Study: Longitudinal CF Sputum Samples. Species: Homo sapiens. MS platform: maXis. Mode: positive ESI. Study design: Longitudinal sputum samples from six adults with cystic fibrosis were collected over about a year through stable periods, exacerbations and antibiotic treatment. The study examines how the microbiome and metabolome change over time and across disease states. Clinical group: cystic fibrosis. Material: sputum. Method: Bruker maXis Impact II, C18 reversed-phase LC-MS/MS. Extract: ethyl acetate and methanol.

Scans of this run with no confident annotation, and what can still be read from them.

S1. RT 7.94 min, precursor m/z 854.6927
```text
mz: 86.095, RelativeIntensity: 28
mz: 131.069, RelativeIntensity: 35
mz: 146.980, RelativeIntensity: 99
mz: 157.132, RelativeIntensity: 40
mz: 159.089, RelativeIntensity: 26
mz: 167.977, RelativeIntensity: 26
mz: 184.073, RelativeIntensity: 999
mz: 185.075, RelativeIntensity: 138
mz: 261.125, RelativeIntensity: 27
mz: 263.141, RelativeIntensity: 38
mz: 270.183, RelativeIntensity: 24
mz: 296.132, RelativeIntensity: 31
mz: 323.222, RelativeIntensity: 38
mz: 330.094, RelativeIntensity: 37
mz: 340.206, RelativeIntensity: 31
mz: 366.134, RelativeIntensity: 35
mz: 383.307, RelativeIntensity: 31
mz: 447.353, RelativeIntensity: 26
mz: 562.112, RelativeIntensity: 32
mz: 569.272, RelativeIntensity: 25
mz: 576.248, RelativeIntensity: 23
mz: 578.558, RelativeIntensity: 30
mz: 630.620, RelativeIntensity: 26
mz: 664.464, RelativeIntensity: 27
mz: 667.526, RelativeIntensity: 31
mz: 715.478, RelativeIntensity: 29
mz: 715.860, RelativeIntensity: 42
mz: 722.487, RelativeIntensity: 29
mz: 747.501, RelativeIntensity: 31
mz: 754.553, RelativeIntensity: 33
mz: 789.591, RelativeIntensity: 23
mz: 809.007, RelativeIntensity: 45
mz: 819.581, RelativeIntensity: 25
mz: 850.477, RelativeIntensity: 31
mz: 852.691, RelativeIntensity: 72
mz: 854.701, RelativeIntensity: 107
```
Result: C50H97NO7P+; most likely C50H96NO7P as [M+H]+. No structure assigned. This scan alone may not settle the call. (p = 0.75)

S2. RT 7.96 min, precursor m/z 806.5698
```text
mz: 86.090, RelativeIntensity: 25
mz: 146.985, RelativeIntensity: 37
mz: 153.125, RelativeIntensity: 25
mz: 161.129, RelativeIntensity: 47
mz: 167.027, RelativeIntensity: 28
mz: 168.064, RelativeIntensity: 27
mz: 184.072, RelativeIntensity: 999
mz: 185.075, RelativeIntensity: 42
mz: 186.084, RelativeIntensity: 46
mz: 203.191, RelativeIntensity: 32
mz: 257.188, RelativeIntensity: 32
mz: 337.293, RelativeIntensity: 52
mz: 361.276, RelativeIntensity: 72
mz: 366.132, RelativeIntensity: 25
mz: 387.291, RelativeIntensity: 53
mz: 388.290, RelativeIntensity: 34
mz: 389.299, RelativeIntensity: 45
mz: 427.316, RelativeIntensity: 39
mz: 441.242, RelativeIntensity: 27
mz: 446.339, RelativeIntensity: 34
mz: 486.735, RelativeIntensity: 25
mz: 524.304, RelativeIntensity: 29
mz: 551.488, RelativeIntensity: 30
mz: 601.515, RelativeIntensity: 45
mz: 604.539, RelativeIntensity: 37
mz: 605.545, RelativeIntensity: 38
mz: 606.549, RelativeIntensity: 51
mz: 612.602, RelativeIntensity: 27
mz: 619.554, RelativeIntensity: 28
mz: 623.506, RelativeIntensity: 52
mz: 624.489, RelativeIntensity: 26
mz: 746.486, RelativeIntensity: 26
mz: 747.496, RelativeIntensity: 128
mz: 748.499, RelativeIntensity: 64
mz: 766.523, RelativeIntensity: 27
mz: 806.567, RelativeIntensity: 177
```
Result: Probably PC 38:6, C46H80NO8P, as [M+H]+. (p = 0.74).
Peak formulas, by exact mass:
  601.515 C39H69O4+
  806.567 C46H81NO8P+ (precursor)

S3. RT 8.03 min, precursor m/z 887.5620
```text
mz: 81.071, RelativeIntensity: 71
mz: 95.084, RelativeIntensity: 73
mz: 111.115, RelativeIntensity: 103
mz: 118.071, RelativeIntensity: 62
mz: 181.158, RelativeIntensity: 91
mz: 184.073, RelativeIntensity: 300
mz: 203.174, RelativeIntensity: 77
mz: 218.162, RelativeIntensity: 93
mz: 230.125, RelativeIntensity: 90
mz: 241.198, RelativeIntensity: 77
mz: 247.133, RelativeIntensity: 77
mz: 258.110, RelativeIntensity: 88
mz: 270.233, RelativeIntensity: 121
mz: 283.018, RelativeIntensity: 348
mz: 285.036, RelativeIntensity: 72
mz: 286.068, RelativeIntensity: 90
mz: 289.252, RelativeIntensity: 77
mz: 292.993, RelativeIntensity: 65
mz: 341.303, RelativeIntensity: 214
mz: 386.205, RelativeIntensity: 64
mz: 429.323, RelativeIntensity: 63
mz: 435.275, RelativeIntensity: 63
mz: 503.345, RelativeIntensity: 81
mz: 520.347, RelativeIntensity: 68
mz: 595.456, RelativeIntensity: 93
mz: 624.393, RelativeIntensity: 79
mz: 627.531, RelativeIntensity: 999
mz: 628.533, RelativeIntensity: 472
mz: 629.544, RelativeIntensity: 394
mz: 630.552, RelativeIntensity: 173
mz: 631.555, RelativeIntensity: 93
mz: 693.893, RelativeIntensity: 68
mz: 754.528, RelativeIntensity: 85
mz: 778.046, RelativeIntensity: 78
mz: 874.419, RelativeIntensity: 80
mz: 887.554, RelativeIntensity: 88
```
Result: Probably PI 38:4, C47H83O13P, as [M+H]+. (p = 0.74).
Peak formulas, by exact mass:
  181.158 C12H21O+
  270.233 C20H30+•
  283.018 C8H12O9P+
  285.036 C8H14O9P+
  289.252 C20H33O+
  341.303 C21H41O3+
  503.345 C27H52O6P+
  595.456 C35H63O7+
  627.531 C41H71O4+
  629.544 C41H73O4+
  630.552 C41H74O4+•

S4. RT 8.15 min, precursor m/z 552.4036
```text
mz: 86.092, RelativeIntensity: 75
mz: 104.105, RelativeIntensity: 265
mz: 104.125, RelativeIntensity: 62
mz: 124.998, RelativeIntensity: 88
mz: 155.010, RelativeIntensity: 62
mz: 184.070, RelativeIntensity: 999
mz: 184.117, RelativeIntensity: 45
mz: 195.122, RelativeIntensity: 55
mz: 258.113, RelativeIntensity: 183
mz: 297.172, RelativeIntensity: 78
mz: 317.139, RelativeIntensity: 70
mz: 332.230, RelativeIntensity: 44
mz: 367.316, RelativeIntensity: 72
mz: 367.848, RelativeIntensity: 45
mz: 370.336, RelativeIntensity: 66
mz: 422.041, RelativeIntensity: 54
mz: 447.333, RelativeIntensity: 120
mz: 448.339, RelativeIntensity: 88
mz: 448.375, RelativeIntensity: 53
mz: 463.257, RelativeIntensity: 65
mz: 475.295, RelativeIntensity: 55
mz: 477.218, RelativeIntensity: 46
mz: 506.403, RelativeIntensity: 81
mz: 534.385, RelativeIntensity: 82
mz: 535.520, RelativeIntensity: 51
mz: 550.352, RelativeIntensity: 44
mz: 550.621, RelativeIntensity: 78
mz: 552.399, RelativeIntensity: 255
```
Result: Composition C28H59NO7P+; not identified further.

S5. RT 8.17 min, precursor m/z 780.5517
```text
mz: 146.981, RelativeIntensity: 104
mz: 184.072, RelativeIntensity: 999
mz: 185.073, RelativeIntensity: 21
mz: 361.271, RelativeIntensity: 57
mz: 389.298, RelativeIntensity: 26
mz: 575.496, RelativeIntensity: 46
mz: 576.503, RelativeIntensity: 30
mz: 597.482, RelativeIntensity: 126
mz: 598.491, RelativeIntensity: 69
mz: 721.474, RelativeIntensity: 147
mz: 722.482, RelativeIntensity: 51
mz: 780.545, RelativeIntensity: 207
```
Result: Ion formula probably C42H80NNaO8P+. Likely class: Glycerophospholipids. (p = 0.62).
Peak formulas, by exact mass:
  146.981 C2H5NaO4P+
  575.496 C35H68NaO4+
  721.474 C39H71NaO8P+ (loss of C3H9N)
  780.545 C42H80NNaO8P+ (precursor)

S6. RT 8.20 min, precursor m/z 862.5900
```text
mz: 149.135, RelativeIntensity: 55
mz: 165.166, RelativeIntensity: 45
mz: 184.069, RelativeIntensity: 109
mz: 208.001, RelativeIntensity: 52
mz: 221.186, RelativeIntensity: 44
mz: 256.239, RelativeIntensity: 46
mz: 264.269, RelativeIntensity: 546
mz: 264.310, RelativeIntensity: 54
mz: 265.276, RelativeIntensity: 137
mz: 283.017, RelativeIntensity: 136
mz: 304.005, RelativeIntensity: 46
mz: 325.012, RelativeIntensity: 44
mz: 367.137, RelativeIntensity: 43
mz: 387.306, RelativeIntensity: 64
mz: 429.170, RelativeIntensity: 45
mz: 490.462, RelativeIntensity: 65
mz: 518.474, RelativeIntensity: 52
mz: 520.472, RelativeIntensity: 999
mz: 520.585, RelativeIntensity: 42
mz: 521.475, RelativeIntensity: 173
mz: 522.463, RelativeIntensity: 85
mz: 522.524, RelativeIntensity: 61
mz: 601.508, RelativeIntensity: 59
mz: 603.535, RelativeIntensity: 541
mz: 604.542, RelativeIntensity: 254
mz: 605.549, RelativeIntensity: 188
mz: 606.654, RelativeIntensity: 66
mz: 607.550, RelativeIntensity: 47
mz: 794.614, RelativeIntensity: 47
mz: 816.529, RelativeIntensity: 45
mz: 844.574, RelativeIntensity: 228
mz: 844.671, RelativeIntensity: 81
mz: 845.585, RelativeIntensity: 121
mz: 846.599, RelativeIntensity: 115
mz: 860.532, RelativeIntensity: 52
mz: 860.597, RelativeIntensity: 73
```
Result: Ion formula probably C47H86NNaO9P+. This ion alone may not settle the call. (p = 0.66).
Peak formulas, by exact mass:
  221.186 C13H26NaO+
  283.017 C6H13NaO9P+
  518.474 C30H64NO5+
  522.524 C34H68NO2+
  606.654 C41H84NO+
  844.574 C47H84NNaO8P+ (loss of H2O)
  845.585 C47H85NNaO8P+•

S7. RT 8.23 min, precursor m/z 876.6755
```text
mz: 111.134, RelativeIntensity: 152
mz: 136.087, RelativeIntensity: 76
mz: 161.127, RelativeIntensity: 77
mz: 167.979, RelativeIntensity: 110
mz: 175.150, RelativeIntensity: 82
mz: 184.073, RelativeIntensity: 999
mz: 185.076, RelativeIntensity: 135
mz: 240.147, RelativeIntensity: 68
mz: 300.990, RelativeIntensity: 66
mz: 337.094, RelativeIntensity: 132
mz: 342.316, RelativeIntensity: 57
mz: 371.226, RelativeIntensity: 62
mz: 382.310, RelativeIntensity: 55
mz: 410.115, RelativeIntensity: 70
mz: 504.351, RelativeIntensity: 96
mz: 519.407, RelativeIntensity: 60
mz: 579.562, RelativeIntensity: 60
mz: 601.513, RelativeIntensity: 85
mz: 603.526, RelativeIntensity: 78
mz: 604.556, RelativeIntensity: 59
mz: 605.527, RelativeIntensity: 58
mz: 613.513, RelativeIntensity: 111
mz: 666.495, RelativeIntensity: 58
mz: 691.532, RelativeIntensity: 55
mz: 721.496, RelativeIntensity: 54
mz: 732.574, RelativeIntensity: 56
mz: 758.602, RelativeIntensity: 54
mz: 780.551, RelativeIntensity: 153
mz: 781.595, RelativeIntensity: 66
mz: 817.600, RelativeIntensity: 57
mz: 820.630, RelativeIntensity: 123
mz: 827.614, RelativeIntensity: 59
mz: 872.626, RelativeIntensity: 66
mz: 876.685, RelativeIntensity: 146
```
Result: Ion formula probably C50H96NNaO7P+. This ion alone may not settle the call. (p = 0.71).
Peak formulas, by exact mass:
  382.310 C26H40NO+
  603.526 C37H72NaO4+
  817.600 C47H87NaO7P+ (loss of C3H9N)
  876.685 C50H96NNaO7P+ (precursor)

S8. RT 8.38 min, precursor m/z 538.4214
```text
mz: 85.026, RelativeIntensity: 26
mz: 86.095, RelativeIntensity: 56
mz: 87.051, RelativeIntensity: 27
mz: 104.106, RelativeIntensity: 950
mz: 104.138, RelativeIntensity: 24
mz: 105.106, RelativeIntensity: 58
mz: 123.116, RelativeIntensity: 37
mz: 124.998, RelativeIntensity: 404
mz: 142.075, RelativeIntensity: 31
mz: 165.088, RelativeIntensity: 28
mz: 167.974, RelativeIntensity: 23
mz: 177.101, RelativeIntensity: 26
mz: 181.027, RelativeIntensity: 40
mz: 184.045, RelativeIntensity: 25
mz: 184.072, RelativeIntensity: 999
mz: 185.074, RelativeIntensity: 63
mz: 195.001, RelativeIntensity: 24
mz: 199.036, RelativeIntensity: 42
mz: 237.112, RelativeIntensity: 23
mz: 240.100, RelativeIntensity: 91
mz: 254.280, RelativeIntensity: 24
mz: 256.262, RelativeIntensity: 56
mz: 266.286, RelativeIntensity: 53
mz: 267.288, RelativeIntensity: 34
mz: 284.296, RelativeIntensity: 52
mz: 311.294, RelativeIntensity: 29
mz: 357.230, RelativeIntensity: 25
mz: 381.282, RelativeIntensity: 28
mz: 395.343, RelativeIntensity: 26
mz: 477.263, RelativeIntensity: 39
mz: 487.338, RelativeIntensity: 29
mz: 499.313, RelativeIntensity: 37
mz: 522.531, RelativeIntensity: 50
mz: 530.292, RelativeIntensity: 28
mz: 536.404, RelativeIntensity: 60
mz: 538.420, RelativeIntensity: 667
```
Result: Tentatively the lipid LPC O-20:0 (C28H60NO6P, [M+H]+). (p = 0.66).
Peak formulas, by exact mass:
  86.095 C5H12N+
  104.106 C5H14NO+
  199.036 C5H12O6P+
  256.262 C16H34NO+
  538.420 C28H61NO6P+ (precursor)
